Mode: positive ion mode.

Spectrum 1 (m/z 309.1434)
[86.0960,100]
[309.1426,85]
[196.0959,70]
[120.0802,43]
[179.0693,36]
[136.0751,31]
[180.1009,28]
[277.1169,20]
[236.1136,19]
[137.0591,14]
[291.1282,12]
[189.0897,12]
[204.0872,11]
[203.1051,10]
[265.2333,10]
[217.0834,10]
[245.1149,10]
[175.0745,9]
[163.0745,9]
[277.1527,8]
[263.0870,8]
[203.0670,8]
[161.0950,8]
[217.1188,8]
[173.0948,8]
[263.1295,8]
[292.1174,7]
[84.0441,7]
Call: C15H21N2O5+; most likely C15H20N2O5 as [M+H]+. No structure assigned. Likely class: Carboxylic acids and derivatives. Observed at 294 s.
Annotated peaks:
- 84.0441 C4H6NO+
- 86.0960 C5H12N+
- 120.0802 C8H10N+
- 136.0751 C8H10NO+
- 137.0591 C8H9O2+
- 161.0950 C11H13O+
- 163.0745 C10H11O2+
- 173.0948 C12H13O+
- 175.0745 C11H11O2+
- 179.0693 C10H11O3+
- 180.1009 C10H14NO2+
- 189.0897 C12H13O2+
- 196.0959 C10H14NO3+
- 217.1188 C9H17N2O4+ (loss of C6H4O)
- 277.1169 C14H17N2O4+ (loss of CH4O)
- 292.1174 C15H18NO5+ (loss of NH3)
- 309.1426 precursor

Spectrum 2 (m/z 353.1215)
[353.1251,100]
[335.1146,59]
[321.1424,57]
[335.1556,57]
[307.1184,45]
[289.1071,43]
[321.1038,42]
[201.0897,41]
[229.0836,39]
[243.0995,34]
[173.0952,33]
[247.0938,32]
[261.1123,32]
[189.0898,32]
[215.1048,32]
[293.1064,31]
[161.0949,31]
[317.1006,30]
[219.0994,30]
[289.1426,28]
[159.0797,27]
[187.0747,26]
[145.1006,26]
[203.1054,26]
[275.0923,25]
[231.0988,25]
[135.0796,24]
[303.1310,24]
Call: Best ion formula, uncertain: C17H21O8+. Observed at 292 s.

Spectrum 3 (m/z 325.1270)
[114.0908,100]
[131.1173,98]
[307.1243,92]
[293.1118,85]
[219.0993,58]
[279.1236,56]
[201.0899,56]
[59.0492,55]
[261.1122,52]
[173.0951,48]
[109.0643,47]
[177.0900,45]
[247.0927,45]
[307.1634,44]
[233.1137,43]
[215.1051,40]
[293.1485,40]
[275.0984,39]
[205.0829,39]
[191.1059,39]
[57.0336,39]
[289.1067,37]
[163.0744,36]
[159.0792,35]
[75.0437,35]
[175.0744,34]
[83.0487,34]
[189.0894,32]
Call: Likely metal adduct ion. Observed at 290 s.

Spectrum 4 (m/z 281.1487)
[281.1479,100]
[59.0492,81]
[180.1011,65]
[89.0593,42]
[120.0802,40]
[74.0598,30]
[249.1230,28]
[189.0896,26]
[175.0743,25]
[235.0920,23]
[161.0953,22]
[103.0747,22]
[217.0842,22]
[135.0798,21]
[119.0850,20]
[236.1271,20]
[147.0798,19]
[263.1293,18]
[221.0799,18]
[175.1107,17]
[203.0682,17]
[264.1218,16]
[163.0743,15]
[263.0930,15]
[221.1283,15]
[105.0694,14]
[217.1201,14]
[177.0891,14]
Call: C14H21N2O4+; most likely C14H20N2O4 as [M+H]+. No structure assigned. Observed at 284 s.
Candidates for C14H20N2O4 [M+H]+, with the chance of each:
- 0.07 COCC(N)C(=O)NC(Cc1ccccc1)C(=O)OC
- 0.03 COC(=O)C(Cc1ccccc1)NC(=O)C(N)C(C)O (in silico)
- 0.90 something else
Annotated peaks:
- 59.0492 C3H7O+
- 74.0598 C3H8NO+
- 103.0747 C5H11O2+
- 105.0694 C8H9+
- 119.0850 C9H11+
- 120.0802 C8H10N+
- 135.0798 C9H11O+
- 147.0798 C10H11O+
- 161.0953 C11H13O+
- 163.0743 C10H11O2+
- 175.0743 C11H11O2+
- 175.1107 C12H15O+
- 180.1011 C10H14NO2+
- 189.0896 C12H13O2+ (loss of C2H8N2O2)
- 221.0799 C12H13O4+ (loss of C2H8N2)
- 221.1283 C12H17N2O2+ (loss of C2H4O2)
- 236.1271 C13H18NO3+ (loss of CH3NO)
- 249.1230 C13H17N2O3+ (loss of CH4O)
- 264.1218 C14H18NO4+ (loss of NH3)
- 281.1479 precursor

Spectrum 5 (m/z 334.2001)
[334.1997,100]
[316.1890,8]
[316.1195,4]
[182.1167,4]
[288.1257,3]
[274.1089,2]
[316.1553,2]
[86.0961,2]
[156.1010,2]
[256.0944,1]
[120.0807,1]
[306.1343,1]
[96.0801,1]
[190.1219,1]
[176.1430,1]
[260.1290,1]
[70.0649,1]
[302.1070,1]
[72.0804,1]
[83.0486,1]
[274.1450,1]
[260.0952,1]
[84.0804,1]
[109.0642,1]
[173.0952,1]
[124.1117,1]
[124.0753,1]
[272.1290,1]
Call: C19H28NO4+; most likely C19H27NO4 as [M+H]+. No structure assigned. Observed at 281 s.
Candidates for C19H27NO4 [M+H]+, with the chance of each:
- 0.23 Drotebanol, COc1ccc2c(c1OC)C13CCN(C)C(C2)C1(O)CCC(O)C3
- 0.05 C=C1CC(O)C2C(OC(=O)C2N2CCCCC2)C2C(C)C(=O)CC12
- 0.72 something else
Annotated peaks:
- 70.0649 C4H8N+
- 72.0804 C4H10N+
- 83.0486 C5H7O+
- 84.0804 C5H10N+
- 86.0961 C5H12N+
- 96.0801 C6H10N+
- 109.0642 C7H9O+
- 120.0807 C8H10N+
- 124.0753 C7H10NO+
- 124.1117 C8H14N+
- 156.1010 C8H14NO2+
- 173.0952 C12H13O+
- 176.1430 C12H18N+
- 182.1167 C10H16NO2+
- 190.1219 C12H16NO+
- 316.1890 C19H26NO3+ (loss of H2O)
- 334.1997 precursor

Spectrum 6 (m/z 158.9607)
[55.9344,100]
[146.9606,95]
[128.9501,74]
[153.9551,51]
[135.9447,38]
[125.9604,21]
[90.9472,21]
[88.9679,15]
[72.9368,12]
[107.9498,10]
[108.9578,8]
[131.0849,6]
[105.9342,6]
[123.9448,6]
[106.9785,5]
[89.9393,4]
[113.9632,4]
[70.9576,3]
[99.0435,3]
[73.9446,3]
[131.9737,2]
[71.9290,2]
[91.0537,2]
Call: Likely inorganic or metal-containing ion. Observed at 291 s.

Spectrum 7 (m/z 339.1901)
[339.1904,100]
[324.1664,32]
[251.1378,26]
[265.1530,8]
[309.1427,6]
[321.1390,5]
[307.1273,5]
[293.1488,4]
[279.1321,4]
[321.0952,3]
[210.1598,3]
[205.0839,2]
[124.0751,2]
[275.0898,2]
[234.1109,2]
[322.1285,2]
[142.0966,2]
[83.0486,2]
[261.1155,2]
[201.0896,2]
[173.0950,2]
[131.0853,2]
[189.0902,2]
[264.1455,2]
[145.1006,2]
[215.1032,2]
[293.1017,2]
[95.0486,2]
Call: Best ion formula, uncertain: C17H27N2O5+. A better scan would help confirm this. Observed at 287 s.
Annotated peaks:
- 83.0486 C5H7O+
- 95.0486 C6H7O+
- 124.0751 C7H10NO+
- 131.0853 C10H11+
- 145.1006 C11H13+
- 173.0950 C12H13O+
- 189.0902 C12H13O2+
- 234.1109 C13H16NO3+
- 251.1378 C13H19N2O3+ (loss of C4H8O2)
- 265.1530 C14H21N2O3+ (loss of C3H6O2)
- 279.1321 C14H19N2O4+ (loss of C3H8O)
- 293.1488 C15H21N2O4+ (loss of C2H6O)
- 309.1427 C15H21N2O5+ (loss of C2H6)
- 324.1664 C16H24N2O5+•
- 339.1904 precursor

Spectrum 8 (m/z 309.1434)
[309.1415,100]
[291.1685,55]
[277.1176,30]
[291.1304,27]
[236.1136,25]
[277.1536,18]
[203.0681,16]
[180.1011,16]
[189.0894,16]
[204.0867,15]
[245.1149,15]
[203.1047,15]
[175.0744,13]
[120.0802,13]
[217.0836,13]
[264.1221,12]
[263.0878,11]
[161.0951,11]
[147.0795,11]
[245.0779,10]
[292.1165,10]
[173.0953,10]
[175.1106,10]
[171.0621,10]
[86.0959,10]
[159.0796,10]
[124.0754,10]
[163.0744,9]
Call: Losses from the precursor: NH3 to 292.1165, CH4O to 277.1176, CH3NO to 264.1221, C5H7NO3 to 180.1011. Fragments with one fitting formula: 124.0754 C7H10NO+, 120.0802 C8H10N+, 86.0959 C5H12N+. Observed at 282 s.

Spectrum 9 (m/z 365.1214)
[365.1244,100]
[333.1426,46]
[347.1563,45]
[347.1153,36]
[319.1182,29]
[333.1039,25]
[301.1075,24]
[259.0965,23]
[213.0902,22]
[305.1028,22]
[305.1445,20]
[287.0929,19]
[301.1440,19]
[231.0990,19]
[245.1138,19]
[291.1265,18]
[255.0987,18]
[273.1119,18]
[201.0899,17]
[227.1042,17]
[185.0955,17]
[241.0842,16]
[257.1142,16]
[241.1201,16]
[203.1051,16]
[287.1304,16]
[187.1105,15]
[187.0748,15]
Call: Best ion formula, uncertain: C18H21O8+. A better scan would help confirm this. Observed at 291 s.

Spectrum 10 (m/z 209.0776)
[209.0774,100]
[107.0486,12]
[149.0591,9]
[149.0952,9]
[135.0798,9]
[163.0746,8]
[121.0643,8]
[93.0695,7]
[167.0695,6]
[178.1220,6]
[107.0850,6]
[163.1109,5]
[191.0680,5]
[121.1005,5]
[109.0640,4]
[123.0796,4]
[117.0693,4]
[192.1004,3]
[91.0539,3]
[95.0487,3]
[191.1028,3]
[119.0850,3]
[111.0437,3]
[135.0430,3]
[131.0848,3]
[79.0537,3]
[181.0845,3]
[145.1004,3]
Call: Losses from the precursor: H2O to 191.0680. Fragments with one fitting formula: 111.0437 C6H7O2+, 107.0850 C8H11+, 93.0695 C7H9+, 79.0537 C6H7+. Observed at 283 s.

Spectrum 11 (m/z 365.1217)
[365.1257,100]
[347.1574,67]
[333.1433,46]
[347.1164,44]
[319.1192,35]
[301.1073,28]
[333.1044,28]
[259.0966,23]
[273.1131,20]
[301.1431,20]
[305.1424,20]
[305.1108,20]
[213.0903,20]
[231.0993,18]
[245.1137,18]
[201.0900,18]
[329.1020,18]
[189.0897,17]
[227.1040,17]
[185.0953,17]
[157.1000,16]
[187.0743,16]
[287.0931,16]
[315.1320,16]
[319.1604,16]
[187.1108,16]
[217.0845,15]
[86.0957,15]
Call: Probably not a sample metabolite as such: calcium adduct ion, CaC16H25N2O3S+. Observed at 284 s.

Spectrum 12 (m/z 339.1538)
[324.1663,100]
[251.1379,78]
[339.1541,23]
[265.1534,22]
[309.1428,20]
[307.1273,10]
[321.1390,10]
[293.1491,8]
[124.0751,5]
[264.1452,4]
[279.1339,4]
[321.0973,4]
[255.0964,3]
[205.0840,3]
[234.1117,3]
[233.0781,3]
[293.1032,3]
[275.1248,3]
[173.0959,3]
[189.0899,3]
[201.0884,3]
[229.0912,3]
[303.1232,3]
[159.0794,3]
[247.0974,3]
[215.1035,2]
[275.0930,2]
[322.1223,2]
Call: Best ion formula, uncertain: C16H23N2O6+. Observed at 281 s.
Annotated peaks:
- 124.0751 C7H10NO+
- 251.1379 C13H19N2O3+ (loss of C3H4O3)
- 265.1534 C14H21N2O3+ (loss of C2H2O3)
- 293.1491 C15H21N2O4+ (loss of CH2O2)
- 307.1273 C15H19N2O5+ (loss of CH4O)
- 309.1428 C15H21N2O5+ (loss of CH2O)
- 339.1541 precursor

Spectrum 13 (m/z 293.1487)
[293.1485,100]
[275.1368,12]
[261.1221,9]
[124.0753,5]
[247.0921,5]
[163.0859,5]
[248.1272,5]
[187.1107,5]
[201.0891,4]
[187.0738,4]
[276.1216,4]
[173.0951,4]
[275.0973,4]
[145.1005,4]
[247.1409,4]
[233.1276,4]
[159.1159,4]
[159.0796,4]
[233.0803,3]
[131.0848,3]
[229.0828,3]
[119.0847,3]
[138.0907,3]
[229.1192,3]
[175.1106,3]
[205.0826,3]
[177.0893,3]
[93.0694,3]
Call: Ion formula C15H21N2O4+; adduct and structure open. A better scan would help confirm this. Observed at 279 s.
Annotated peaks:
- 93.0694 C7H9+
- 119.0847 C9H11+
- 124.0753 C7H10NO+
- 131.0848 C10H11+
- 138.0907 C8H12NO+
- 145.1005 C11H13+
- 159.0796 C11H11O+
- 159.1159 C12H15+
- 163.0859 C9H11N2O+
- 173.0951 C12H13O+
- 175.1106 C12H15O+
- 187.1107 C13H15O+
- 233.0803 C13H13O4+ (loss of C2H8N2)
- 233.1276 C13H17N2O2+ (loss of C2H4O2)
- 248.1272 C14H18NO3+ (loss of CH3NO)
- 261.1221 C14H17N2O3+ (loss of CH4O)
- 276.1216 C15H18NO4+ (loss of NH3)
- 293.1485 precursor

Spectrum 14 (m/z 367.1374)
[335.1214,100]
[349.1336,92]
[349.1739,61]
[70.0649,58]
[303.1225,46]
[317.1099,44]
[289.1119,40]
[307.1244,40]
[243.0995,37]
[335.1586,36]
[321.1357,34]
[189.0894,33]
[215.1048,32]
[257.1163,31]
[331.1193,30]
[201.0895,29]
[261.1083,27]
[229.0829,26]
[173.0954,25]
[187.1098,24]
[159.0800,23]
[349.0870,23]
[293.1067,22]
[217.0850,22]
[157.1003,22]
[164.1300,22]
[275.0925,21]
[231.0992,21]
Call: Losses from the precursor: CH2O2 + H2O to 303.1225. Fragments with one fitting formula: 157.1003 C12H13+, 70.0649 C4H8N+. Observed at 280 s.

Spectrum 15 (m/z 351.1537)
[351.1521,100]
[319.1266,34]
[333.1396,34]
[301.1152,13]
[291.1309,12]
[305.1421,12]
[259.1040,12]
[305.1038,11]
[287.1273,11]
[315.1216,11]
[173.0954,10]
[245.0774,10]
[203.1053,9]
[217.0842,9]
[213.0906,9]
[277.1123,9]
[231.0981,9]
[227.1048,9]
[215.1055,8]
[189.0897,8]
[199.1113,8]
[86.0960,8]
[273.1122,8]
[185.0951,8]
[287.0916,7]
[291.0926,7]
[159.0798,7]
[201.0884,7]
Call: Ion formula C17H23N2O6+; adduct and structure open. A better scan would help confirm this. Observed at 282 s.

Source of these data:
Source given for the study: environmental samples
Preparation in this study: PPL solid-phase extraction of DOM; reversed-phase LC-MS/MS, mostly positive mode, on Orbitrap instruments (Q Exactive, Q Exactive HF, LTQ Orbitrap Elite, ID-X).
Material: algae extract 15% in marine DOM
Extract: PPL solid-phase extraction
Method: laboratory 16
Study: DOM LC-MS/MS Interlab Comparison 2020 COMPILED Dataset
